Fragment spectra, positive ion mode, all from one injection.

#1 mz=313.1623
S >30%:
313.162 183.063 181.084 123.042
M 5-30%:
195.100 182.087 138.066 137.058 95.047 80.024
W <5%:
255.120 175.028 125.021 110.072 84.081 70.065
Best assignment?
C14H26NaO6+; most likely C14H26O6 as [M+Na]+. No structure assigned. tR 1.9 min.
Assigned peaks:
- 95.047: C4H8NaO+
- 123.042: C5H8NaO2+ (loss of C9H18O4)
- 137.058: C6H10NaO2+ (loss of C8H16O4)
- 181.084: C8H14NaO3+ (loss of C6H12O3)
- 183.063: C7H12NaO4+ (loss of C7H14O2)
- 195.100: C9H16NaO3+ (loss of C5H10O3)
- 313.162: precursor

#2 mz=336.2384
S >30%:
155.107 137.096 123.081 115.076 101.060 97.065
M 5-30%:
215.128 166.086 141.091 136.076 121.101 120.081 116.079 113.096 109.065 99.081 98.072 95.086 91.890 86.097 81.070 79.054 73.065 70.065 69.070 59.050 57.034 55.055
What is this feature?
C16H34NO6+; most likely C16H30O6 as [M+NH4]+. No structure assigned. tR 1.9 min.
Assigned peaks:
- 55.055: C4H7+
- 57.034: C3H5O+
- 59.050: C3H7O+
- 69.070: C5H9+
- 73.065: C4H9O+
- 79.054: C6H7+
- 81.070: C6H9+
- 95.086: C7H11+
- 97.065: C6H9O+
- 99.081: C6H11O+
- 101.060: C5H9O2+
- 109.065: C7H9O+
- 113.096: C7H13O+
- 115.076: C6H11O2+
- 137.096: C9H13O+ (loss of C7H21NO5)
- 141.091: C8H13O2+ (loss of C8H21NO4)
- 155.107: C9H15O2+ (loss of C7H19NO4)
- 166.086: C9H12NO2+ (loss of C7H22O4)

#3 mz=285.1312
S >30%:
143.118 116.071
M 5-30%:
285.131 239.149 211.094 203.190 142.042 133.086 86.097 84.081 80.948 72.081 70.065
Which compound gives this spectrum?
Tentative formulas, best first: C10H17N6O4+ 0.29. By mass alone: 143.118 C7H15N2O+, 133.086 C6H13O3+, 116.071 C5H10NO2+, 86.097 C5H12N+, 84.081 C5H10N+, 72.081 C4H10N+, 70.065 C4H8N+. Often a marker: 86.097 (leucine or isoleucine immonium), 70.065 (proline immonium); isomers are possible. tR 2.0 min.

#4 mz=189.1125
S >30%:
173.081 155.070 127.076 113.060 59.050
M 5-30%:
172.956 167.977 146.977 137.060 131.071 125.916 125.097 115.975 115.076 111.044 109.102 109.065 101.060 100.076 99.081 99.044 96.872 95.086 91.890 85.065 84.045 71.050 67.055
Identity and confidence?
Ion formula C9H17O4+; adduct and structure open. This scan alone may not settle the call. tR 1.9 min.
Assigned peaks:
- 59.050: C3H7O+ (loss of C6H10O3)
- 67.055: C5H7+ (loss of C4H10O4)
- 71.050: C4H7O+ (loss of C5H10O3)
- 85.065: C5H9O+ (loss of C4H8O3)
- 95.086: C7H11+ (loss of C2H6O4)
- 99.044: C5H7O2+ (loss of C4H10O2)
- 99.081: C6H11O+ (loss of C3H6O3)
- 101.060: C5H9O2+ (loss of C4H8O2)
- 109.065: C7H9O+ (loss of C2H8O3)
- 109.102: C8H13+ (loss of CH4O4)
- 111.044: C6H7O2+ (loss of C3H10O2)
- 113.060: C6H9O2+ (loss of C3H8O2)
- 115.076: C6H11O2+ (loss of C3H6O2)
- 125.097: C8H13O+ (loss of CH2O2 + H2O)
- 127.076: C7H11O2+ (loss of C2H6O2)
- 131.071: C6H11O3+ (loss of C3H6O)
- 137.060: C8H9O2+ (loss of CH8O2)
- 155.070: C8H11O3+ (loss of CH6O)
- 173.081: C8H13O4+ (loss of CH4)

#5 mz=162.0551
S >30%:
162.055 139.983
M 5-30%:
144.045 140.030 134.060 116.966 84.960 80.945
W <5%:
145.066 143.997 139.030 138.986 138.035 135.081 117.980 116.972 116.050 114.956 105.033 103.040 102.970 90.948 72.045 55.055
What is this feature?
Best ion formula, uncertain: C9H8NO2+. tR 2.0 min.

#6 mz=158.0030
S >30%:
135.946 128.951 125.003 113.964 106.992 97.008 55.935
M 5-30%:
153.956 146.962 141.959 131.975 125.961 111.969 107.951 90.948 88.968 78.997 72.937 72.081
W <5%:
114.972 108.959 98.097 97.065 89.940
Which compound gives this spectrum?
Reads as iron adduct ion (FeC5H10O2+). This scan alone may not settle the call. tR 1.8 min.

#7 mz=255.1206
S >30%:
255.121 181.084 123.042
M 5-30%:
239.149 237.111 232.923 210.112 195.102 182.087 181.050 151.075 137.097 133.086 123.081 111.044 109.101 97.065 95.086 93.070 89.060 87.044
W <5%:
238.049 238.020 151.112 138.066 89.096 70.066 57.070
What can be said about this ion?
Best ion formula, uncertain: C11H20NaO5+. tR 1.9 min.
Assigned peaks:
- 57.070: C4H9+ (loss of C7H11NaO5)
- 87.044: C4H7O2+ (loss of C7H13NaO3)
- 89.060: C4H9O2+ (loss of C7H11NaO3)
- 89.096: C5H13O+ (loss of C6H7NaO4)
- 93.070: C7H9+ (loss of C4H11NaO5)
- 95.086: C7H11+ (loss of C4H9NaO5)
- 97.065: C6H9O+ (loss of C5H11NaO4)
- 109.101: C8H13+ (loss of C3H7NaO5)
- 111.044: C6H7O2+ (loss of C5H13NaO3)
- 123.042: C5H8NaO2+ (loss of C6H12O3)
- 133.086: C6H13O3+ (loss of C5H7NaO2)
- 137.097: C9H13O+ (loss of C2H7NaO4)
- 151.075: C9H11O2+ (loss of C2H9NaO3)
- 151.112: C10H15O+ (loss of CH5NaO4)
- 181.084: C8H14NaO3+ (loss of C3H6O2)
- 195.102: C11H15O3+ (loss of H5NaO2)
- 255.121: precursor

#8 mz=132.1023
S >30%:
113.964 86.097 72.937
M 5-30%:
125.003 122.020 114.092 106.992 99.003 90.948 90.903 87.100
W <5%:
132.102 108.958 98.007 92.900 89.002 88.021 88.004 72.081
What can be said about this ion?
C6H14NO2+; most likely C6H13NO2 as [M+H]+. No structure assigned. tR 1.7 min.

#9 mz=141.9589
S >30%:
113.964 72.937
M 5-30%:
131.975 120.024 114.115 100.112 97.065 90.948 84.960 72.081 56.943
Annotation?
Reads as inorganic or metal-containing ion. tR 1.9 min.

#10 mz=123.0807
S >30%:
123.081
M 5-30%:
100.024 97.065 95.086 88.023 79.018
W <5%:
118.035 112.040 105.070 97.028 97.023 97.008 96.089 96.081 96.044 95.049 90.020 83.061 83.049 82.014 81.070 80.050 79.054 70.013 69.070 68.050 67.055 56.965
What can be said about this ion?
Ion formula C8H11O+; adduct and structure open. tR 1.9 min.

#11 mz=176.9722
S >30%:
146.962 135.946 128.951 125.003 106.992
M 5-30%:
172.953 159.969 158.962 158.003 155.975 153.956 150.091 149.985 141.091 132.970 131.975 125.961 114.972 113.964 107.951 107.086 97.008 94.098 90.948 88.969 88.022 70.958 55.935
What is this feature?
Reads as inorganic or metal-containing ion. tR 1.9 min.

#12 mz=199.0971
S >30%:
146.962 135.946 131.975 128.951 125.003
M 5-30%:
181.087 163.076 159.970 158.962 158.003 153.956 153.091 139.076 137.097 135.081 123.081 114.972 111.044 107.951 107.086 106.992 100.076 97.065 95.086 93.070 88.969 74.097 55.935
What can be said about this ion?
Ion formula C10H15O4+; adduct and structure open. This scan alone may not settle the call. Some main peaks are unassigned, so the spectrum may be mixed. tR 2.0 min.

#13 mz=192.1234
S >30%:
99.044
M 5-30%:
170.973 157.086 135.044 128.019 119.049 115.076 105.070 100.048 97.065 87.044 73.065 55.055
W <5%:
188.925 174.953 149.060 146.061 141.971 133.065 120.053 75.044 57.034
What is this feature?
C8H18NO4+; most likely C8H14O4 as [M+NH4]+. No structure assigned. tR 1.9 min.
Assigned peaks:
- 55.055: C4H7+ (loss of C4H11NO4)
- 57.034: C3H5O+ (loss of C5H13NO3)
- 73.065: C4H9O+ (loss of C4H9NO3)
- 87.044: C4H7O2+ (loss of C4H11NO2)
- 97.065: C6H9O+ (loss of C2H9NO3)
- 99.044: C5H7O2+ (loss of C3H11NO2)
- 115.076: C6H11O2+ (loss of C2H7NO2)
- 157.086: C8H13O3+ (loss of H2O + NH3)

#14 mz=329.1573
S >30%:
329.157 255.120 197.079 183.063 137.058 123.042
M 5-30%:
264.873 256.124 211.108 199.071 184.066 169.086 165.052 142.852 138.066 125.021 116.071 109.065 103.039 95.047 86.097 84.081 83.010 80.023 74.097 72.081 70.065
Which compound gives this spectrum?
By mass alone: 116.071 C5H10NO2+, 109.065 C7H9O+, 103.039 C4H7O3+, 86.097 C5H12N+, 84.081 C5H10N+, 74.097 C4H12N+, 72.081 C4H10N+, 70.065 C4H8N+. Often a marker: 86.097 (leucine or isoleucine immonium), 70.065 (proline immonium); isomers are possible. tR 2.0 min.

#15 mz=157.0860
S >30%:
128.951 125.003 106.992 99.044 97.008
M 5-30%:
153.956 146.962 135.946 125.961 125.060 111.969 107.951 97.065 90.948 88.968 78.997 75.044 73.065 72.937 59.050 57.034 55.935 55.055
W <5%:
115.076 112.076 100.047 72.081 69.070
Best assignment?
Best ion formula, uncertain: C8H13O3+. Some main peaks are unassigned, so the spectrum may be mixed. tR 1.8 min.

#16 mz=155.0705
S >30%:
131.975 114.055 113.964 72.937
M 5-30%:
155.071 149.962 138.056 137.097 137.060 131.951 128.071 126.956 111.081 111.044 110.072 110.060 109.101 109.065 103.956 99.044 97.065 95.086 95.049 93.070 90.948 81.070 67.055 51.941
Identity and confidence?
Best ion formula, uncertain: C8H11O3+. Some main peaks are unassigned, so the spectrum may be mixed. tR 2.0 min.

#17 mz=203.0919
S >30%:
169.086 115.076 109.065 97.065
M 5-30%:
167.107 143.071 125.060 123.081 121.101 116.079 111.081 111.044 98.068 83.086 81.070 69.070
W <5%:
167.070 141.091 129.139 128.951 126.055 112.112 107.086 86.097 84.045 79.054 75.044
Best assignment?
Best ion formula, uncertain: C9H15O5+. This ion alone may not settle the call. tR 1.9 min.
Assigned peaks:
- 69.070: C5H9+ (loss of C4H6O5)
- 79.054: C6H7+ (loss of C3H8O5)
- 81.070: C6H9+ (loss of C3H6O5)
- 83.086: C6H11+ (loss of C3H4O5)
- 97.065: C6H9O+ (loss of C3H6O4)
- 109.065: C7H9O+ (loss of C2H6O4)
- 111.044: C6H7O2+ (loss of C3H8O3)
- 111.081: C7H11O+ (loss of C2H4O4)
- 115.076: C6H11O2+ (loss of C3H4O3)
- 125.060: C7H9O2+ (loss of C2H6O3)
- 141.091: C8H13O2+ (loss of CH2O3)
- 143.071: C7H11O3+ (loss of C2H4O2)
- 167.070: C9H11O3+ (loss of 2 H2O)

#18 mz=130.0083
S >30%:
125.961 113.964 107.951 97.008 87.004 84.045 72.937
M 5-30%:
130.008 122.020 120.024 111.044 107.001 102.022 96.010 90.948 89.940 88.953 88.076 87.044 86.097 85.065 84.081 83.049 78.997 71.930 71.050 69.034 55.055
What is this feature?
By mass alone: 69.034 C4H5O+. tR 1.9 min.

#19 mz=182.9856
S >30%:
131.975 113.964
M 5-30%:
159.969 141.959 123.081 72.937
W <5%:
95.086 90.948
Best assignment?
Reads as inorganic or metal-containing ion. tR 2.0 min.

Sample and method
Organism or sample type: Mus musculus
Instrument: Q Exactive
Treatment: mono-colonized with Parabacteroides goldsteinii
Material: feces
Data set: Mono-Colonized GF Reporter Mice
Keywords: Germ-free, Mouse
